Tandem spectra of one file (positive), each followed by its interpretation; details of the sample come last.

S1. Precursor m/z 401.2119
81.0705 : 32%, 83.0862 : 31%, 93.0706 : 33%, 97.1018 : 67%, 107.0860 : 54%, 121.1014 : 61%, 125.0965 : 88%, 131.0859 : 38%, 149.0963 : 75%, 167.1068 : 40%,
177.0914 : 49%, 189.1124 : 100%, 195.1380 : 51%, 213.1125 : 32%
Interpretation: By mass alone: 131.0859 C10H11+, 125.0965 C8H13O+, 121.1014 C9H13+, 107.0860 C8H11+, 97.1018 C7H13+, 93.0706 C7H9+, 83.0862 C6H11+, 81.0705 C6H9+. Candidate ion formulas, none certain: C19H33N2O5S+ (score 0.09, explains 100%). Retention time: 390 s.

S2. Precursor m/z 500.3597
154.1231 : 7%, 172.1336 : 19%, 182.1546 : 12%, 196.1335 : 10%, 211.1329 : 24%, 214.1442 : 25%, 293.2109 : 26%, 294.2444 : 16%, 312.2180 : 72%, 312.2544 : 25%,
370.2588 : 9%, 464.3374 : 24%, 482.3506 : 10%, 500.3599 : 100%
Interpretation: Best ion formula, uncertain: C27H50NO7+. Retention time: 390 s.
Assigned peaks: 154.1231 C9H16NO+ | 172.1336 C9H18NO2+ | 182.1546 C11H20NO+ | 196.1335 C11H18NO2+ | 211.1329 C12H19O3+ | 214.1442 C11H20NO3+ | 293.2109 C18H29O3+ | 294.2444 C18H32NO2+ | 312.2180 C17H30NO4+ | 312.2544 C18H34NO3+ | 370.2588 C20H36NO5+ | 464.3374 C27H46NO5+ loss of 2 H2O | 482.3506 C27H48NO6+ loss of H2O | 500.3599 C27H50NO7+ (precursor)

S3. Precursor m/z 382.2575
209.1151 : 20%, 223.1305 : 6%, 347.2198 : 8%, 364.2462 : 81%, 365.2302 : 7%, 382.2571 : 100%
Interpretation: Best ion formula, uncertain: C19H37NNaO5+. Retention time: 395 s.
Assigned peaks: 209.1151 C10H18NaO3+ | 223.1305 C11H20NaO3+ | 364.2462 C19H35NNaO4+ loss of H2O | 365.2302 C19H34NaO5+ loss of NH3 | 382.2571 C19H37NNaO5+ (precursor)

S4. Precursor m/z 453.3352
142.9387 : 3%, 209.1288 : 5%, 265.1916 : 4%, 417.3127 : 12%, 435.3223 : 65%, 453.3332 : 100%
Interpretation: Best ion formula, uncertain: C25H45N2O5+. Retention time: 396 s.
Assigned peaks: 209.1288 C11H17N2O2+ | 265.1916 C15H25N2O2+ | 417.3127 C25H41N2O3+ loss of 2 H2O | 435.3223 C25H43N2O4+ loss of H2O | 453.3332 C25H45N2O5+ (precursor)

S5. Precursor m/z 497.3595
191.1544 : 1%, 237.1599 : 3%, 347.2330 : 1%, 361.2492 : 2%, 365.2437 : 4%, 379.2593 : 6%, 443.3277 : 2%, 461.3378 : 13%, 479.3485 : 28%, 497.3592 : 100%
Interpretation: Best ion formula, uncertain: C27H49N2O6+. A better scan would help confirm this. Retention time: 397 s.
Assigned peaks: 191.1544 C12H19N2+ | 237.1599 C13H21N2O2+ | 365.2437 C20H33N2O4+ | 379.2593 C21H35N2O4+ | 443.3277 C27H43N2O3+ loss of 3 H2O | 461.3378 C27H45N2O4+ loss of 2 H2O | 479.3485 C27H47N2O5+ loss of H2O | 497.3592 C27H49N2O6+ (precursor)

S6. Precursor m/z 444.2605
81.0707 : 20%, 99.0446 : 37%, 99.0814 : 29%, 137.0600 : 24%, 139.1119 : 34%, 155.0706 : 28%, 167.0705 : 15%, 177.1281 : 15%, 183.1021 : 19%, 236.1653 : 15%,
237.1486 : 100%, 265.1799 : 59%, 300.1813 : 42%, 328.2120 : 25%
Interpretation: Candidate ion formulas, none certain: C22H38NO8+ (score 0.73, explains 97%). Assuming C22H38NO8+: fragment formulas: 328.2120 C17H30NO5+, 300.1813 C15H26NO5+, 265.1799 C16H25O3+, 237.1486 C14H21O3+, 236.1653 C14H22NO2+, 183.1021 C10H15O3+, 177.1281 C12H17O+, 167.0705 C9H11O3+, 155.0706 C8H11O3+, 139.1119 C9H15O+, 137.0600 C8H9O2+, 99.0814 C6H11O+, 99.0446 C5H7O2+, 81.0707 C6H9+. Retention time: 397 s.

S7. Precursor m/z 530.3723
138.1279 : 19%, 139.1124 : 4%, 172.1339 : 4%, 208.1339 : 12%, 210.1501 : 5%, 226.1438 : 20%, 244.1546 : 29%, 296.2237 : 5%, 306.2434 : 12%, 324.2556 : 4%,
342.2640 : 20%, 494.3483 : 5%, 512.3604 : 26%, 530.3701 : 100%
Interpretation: Best ion formula, uncertain: C28H52NO8+. Retention time: 400 s.
Assigned peaks: 138.1279 C9H16N+ | 139.1124 C9H15O+ | 172.1339 C9H18NO2+ | 208.1339 C12H18NO2+ | 210.1501 C12H20NO2+ | 226.1438 C12H20NO3+ | 244.1546 C12H22NO4+ | 296.2237 C17H30NO3+ | 306.2434 C19H32NO2+ | 324.2556 C19H34NO3+ | 342.2640 C19H36NO4+ | 494.3483 C28H48NO6+ loss of 2 H2O | 512.3604 C28H50NO7+ loss of H2O | 530.3701 C28H52NO8+ (precursor)

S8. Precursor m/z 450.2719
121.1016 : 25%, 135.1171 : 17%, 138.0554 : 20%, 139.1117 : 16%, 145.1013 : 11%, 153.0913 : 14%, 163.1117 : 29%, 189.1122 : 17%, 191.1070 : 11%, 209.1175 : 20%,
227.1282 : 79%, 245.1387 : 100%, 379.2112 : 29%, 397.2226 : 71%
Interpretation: Best ion formula, uncertain: C21H40NO9+. Retention time: 400 s.
Assigned peaks: 121.1016 C9H13+ | 135.1171 C10H15+ | 139.1117 C9H15O+ | 145.1013 C11H13+ | 153.0913 C9H13O2+ | 163.1117 C11H15O+ | 189.1122 C9H17O4+ | 191.1070 C12H15O2+ | 209.1175 C12H17O3+ | 227.1282 C12H19O4+ | 245.1387 C12H21O5+ | 397.2226 C21H33O7+ loss of 2 H2O + NH3

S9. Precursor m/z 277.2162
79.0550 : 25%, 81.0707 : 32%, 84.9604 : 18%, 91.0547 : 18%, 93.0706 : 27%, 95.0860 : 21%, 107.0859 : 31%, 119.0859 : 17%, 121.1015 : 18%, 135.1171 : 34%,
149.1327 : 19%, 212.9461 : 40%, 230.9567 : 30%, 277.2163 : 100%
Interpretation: Composition C18H29O2+; not identified further. Retention time: 400 s.
Assigned peaks: 79.0550 C6H7+ | 81.0707 C6H9+ | 91.0547 C7H7+ | 93.0706 C7H9+ | 95.0860 C7H11+ | 107.0859 C8H11+ | 119.0859 C9H11+ | 121.1015 C9H13+ | 135.1171 C10H15+ | 149.1327 C11H17+ | 277.2163 C18H29O2+ (precursor)

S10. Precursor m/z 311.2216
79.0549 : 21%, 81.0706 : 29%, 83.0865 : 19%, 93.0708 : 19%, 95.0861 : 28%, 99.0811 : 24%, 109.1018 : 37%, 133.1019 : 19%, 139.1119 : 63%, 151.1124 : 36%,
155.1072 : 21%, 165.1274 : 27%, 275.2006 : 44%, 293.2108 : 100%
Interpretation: Composition C18H31O4+; not identified further. Likely class: Fatty Acyls. Retention time: 405 s.
Assigned peaks: 79.0549 C6H7+ | 81.0706 C6H9+ | 83.0865 C6H11+ | 93.0708 C7H9+ | 95.0861 C7H11+ | 99.0811 C6H11O+ | 109.1018 C8H13+ | 133.1019 C10H13+ | 139.1119 C9H15O+ | 151.1124 C10H15O+ | 155.1072 C9H15O2+ | 165.1274 C11H17O+ | 275.2006 C18H27O2+ loss of 2 H2O

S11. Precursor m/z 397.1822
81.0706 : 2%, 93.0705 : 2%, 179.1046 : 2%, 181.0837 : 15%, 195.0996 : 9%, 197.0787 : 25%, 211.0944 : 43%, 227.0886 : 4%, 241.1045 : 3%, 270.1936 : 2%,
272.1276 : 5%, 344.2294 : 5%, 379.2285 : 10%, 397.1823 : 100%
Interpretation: By mass alone: 93.0705 C7H9+, 81.0706 C6H9+. Retention time: 406 s.

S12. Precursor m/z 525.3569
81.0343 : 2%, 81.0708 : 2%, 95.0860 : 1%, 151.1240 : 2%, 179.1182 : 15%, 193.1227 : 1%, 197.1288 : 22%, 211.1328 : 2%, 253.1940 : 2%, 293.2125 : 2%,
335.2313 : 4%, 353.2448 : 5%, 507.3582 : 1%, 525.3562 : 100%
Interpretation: By mass alone: 151.1240 C9H15N2+, 95.0860 C7H11+, 81.0708 C6H9+, 81.0343 C5H5O+. Retention time: 410 s.

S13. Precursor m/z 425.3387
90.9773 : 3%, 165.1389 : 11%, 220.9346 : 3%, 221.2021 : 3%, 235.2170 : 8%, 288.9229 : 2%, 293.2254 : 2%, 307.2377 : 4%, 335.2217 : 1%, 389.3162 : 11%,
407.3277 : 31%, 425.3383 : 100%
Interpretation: Ion C24H45N2O4+, likely [M+H]+ of C24H44N2O4; structure open. Retention time: 417 s.
Assigned peaks: 165.1389 C10H17N2+ | 221.2021 C14H25N2+ | 235.2170 C15H27N2+ | 389.3162 C24H41N2O2+ loss of 2 H2O | 407.3277 C24H43N2O3+ loss of H2O | 425.3383 C24H45N2O4+ (precursor)

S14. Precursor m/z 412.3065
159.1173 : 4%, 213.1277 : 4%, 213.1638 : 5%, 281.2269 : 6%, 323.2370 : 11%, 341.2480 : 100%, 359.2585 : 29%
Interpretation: Tentatively Norcholic acid, CC(CC(=O)O)C1CCC2C3C(O)CC4CC(O)CCC4(C)C3CC(O)C12C (C23H38O5, [M+NH4]+). Likely class: Steroids and steroid derivatives. Retention time: 418 s.
Assigned peaks: 159.1173 C12H15+ | 213.1277 C15H17O+ | 213.1638 C16H21+ | 281.2269 C21H29+ | 323.2370 C23H31O+ loss of H11NO4 | 341.2480 C23H33O2+ loss of H9NO3 | 359.2585 C23H35O3+ loss of 2 H2O + NH3
Structure candidates for C23H38O5 [M+NH4]+, most likely first: Norcholic acid, CC(CC(=O)O)C1CCC2C3C(O)CC4CC(O)CCC4(C)C3CC(O)C12C 0.53 | CC(CCC(=O)O)C1CCC2C1C(O)CC1C2C(O)CC2CC(O)CCC21C 0.08 | CC(CCC(=O)O)C1CCC2C3C(O)CC4CC(O)CCC4C3CC(O)C12C 0.05 | Noravicholic acid, CC(CC(=O)O)C1C(O)CC2C3C(O)CC4CC(O)CCC4(C)C3CCC21C 0.04 | CC(CCC(=O)O)C1C(O)CC2C1CCC1C2C(O)CC2CC(O)CCC21C 0.04 | not listed 0.26

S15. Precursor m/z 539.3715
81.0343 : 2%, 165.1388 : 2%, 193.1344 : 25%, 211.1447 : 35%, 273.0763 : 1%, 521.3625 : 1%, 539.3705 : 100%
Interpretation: By mass alone: 165.1388 C10H17N2+. Candidate ion formulas, none certain: C29H51N2O7+ (score 0.27, explains 97%). Retention time: 423 s.

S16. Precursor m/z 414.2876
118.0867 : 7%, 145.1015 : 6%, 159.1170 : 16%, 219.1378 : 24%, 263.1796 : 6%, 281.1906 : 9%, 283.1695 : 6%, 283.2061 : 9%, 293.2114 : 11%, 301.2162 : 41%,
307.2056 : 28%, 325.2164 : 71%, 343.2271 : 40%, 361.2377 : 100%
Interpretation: By mass alone: 159.1170 C12H15+, 145.1015 C11H13+, 118.0867 C5H12NO2+. Retention time: 425 s.

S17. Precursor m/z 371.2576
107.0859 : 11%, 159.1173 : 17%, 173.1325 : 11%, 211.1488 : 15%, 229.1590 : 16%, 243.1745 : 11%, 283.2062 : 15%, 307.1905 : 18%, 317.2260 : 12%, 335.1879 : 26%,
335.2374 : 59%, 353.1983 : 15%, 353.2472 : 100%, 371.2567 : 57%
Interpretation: Mass differences fit H2O to 353.2472, 2 H2O to 335.2374, 3 H2O to 317.2260. By mass alone: 173.1325 C13H17+, 159.1173 C12H15+, 107.0859 C8H11+. Retention time: 427 s.

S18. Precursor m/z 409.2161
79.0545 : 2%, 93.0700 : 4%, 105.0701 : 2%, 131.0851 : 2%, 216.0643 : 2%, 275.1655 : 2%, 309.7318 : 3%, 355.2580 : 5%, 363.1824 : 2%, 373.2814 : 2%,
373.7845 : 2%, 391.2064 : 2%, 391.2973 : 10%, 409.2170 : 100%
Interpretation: Mass differences fit H2O to 391.2064. By mass alone: 105.0701 C8H9+, 93.0700 C7H9+, 79.0545 C6H7+. Retention time: 429 s.

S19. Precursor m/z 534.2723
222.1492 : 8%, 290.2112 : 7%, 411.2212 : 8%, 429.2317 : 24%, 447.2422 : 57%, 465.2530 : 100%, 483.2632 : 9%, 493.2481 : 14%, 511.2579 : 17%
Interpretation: Candidate ion formulas, none certain: C25H44NO9S+ (score 0.35, explains 92%). Retention time: 430 s.

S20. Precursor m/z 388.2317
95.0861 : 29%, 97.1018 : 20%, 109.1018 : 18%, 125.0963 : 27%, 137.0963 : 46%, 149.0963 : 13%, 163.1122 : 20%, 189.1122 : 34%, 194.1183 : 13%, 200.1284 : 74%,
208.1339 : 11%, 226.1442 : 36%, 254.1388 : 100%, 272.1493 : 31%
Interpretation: By mass alone: 109.1018 C8H13+, 97.1018 C7H13+, 95.0861 C7H11+. Candidate ion formulas, none certain: C19H34NO7+ (score 0.39, explains 100%). Retention time: 436 s.

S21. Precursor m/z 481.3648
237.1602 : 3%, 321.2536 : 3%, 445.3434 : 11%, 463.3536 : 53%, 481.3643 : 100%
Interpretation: Best ion formula, uncertain: C27H49N2O5+. Retention time: 445 s.
Assigned peaks: 237.1602 C13H21N2O2+ | 321.2536 C19H33N2O2+ | 445.3434 C27H45N2O3+ loss of 2 H2O | 463.3536 C27H47N2O4+ loss of H2O | 481.3643 C27H49N2O5+ (precursor)

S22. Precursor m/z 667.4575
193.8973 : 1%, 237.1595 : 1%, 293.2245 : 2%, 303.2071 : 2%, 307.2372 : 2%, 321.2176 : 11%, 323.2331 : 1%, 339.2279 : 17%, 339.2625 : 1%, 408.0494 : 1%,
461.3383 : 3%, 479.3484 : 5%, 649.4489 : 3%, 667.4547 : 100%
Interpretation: Mass differences fit H2O to 649.4489. Retention time: 450 s.

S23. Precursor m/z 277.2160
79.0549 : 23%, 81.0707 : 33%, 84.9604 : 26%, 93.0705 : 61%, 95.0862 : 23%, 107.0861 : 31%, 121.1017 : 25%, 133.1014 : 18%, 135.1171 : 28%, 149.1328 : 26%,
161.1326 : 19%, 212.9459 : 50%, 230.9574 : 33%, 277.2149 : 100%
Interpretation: By mass alone: 161.1326 C12H17+, 149.1328 C11H17+, 135.1171 C10H15+, 133.1014 C10H13+, 121.1017 C9H13+, 107.0861 C8H11+, 95.0862 C7H11+, 93.0705 C7H9+, 81.0707 C6H9+, 79.0549 C6H7+. Retention time: 451 s.

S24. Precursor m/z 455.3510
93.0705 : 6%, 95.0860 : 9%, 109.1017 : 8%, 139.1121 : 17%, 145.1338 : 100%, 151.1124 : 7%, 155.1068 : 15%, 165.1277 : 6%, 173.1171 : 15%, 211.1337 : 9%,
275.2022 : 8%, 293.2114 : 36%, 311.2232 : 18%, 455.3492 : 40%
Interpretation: By mass alone: 151.1124 C10H15O+, 109.1017 C8H13+, 95.0860 C7H11+, 93.0705 C7H9+. Retention time: 452 s.

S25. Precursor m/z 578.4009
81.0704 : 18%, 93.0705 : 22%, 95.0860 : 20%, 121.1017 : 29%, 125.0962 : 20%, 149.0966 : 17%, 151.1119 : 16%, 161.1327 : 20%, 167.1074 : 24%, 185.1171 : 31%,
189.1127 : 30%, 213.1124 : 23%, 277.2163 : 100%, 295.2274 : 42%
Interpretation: By mass alone: 161.1327 C12H17+, 149.0966 C10H13O+, 121.1017 C9H13+, 95.0860 C7H11+, 93.0705 C7H9+, 81.0704 C6H9+. Retention time: 452 s.

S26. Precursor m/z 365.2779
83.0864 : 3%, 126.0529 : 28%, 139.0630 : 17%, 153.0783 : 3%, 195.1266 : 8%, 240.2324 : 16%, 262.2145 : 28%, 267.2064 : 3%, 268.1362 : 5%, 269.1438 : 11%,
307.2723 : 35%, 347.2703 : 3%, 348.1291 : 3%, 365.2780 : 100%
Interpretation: [M+Na]+ of C19H38N2O3; probably Lauramidopropyl betaine, CCCCCCCCCCCC(=O)NCCC[N+](C)(C)CC(=O)[O-] or a near isomer. Likely class: Carboxylic acids and derivatives. Retention time: 453 s.
Assigned peaks: 83.0864 C6H11+ | 126.0529 C4H9NNaO2+ | 139.0630 C7H9NO2+• | 195.1266 C11H17NO2+• | 240.2324 C15H30NO+ | 262.2145 C15H29NNaO+ | 267.2064 C13H28N2NaO2+ loss of C6H10O | 307.2723 C17H36N2NaO+ loss of C2H2O2 | 365.2780 C19H38N2NaO3+ (precursor)
Structure candidates for C19H38N2O3 [M+Na]+, most likely first: Lauramidopropyl betaine, CCCCCCCCCCCC(=O)NCCC[N+](C)(C)CC(=O)[O-] 0.89 | not listed 0.11

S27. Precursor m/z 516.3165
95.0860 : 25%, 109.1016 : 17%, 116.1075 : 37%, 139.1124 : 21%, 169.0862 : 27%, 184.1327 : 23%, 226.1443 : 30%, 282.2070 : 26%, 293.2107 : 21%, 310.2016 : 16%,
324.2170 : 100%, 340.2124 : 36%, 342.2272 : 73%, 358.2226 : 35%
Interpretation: Best ion formula, uncertain: C26H46NO9+. Retention time: 454 s.
Assigned peaks: 95.0860 C7H11+ | 109.1016 C8H13+ | 116.1075 C6H14NO+ | 139.1124 C9H15O+ | 169.0862 C9H13O3+ | 226.1443 C12H20NO3+ | 282.2070 C16H28NO3+ | 310.2016 C17H28NO4+ | 324.2170 C18H30NO4+ | 340.2124 C18H30NO5+ | 358.2226 C18H32NO6+
Structure candidates for C26H42O9 [M+NH4]+, most likely first: Pseudomonic acid D, CC(=CC(=O)OCCCCC=CCCC(=O)O)CC1OCC(CC2OC2C(C)C(C)O)C(O)C1O 0.15 | not listed 0.85

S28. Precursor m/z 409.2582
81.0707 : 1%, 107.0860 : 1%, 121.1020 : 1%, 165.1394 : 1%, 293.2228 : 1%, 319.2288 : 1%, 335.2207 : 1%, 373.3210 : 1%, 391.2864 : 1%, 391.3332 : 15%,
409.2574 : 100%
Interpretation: By mass alone: 165.1394 C10H17N2+, 107.0860 C8H11+, 81.0707 C6H9+. Retention time: 457 s.

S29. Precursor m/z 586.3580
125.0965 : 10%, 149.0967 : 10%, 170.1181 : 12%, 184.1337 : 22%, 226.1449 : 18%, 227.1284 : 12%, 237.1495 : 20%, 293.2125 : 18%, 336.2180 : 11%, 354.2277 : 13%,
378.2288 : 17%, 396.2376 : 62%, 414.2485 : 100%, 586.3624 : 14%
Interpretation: Candidate ion formulas, none certain: C30H52NO10+ (score 0.66, explains 100%). Assuming C30H52NO10+: fragment formulas: 414.2485 C21H36NO7+, 378.2288 C21H32NO5+, 354.2277 C19H32NO5+, 336.2180 C19H30NO4+, 293.2125 C18H29O3+, 237.1495 C14H21O3+, 227.1284 C12H19O4+, 226.1449 C12H20NO3+, 184.1337 C10H18NO2+, 170.1181 C9H16NO2+, 149.0967 C10H13O+, 125.0965 C8H13O+. Retention time: 465 s.

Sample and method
Organism or sample type: Mus musculus
Mass spectrometer: Q Exactive
This injection: method: C18 reverse phase, positive ESI, Q Exactive; treatment: iron-enriched diet (0.6% Fe); material: feces; extract: methanol-water (4:1); time: day 75; health: healthy
Data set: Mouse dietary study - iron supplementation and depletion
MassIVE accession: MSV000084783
